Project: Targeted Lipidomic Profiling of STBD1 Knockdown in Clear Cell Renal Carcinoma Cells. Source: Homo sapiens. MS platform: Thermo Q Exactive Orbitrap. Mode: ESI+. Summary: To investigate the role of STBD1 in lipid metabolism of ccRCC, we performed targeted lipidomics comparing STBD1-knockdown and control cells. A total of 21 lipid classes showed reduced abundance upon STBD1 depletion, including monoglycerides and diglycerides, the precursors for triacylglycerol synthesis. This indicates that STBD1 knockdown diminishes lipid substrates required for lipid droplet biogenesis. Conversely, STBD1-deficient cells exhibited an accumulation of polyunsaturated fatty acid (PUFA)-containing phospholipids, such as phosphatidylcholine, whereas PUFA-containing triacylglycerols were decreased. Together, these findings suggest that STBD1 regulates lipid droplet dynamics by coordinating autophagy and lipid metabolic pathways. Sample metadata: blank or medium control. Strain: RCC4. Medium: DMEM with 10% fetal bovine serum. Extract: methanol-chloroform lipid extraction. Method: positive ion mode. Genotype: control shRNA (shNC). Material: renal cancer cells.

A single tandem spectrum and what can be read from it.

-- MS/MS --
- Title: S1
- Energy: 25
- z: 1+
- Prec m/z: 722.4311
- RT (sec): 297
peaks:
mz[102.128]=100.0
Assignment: Low-mass fragments fit 102.128 C6H16N+. Ranked ion formulas (unconfirmed): C39H66NO7P2+ (90% of fragment height). Top candidate: [M+H]+ of C39H65NO7P2.
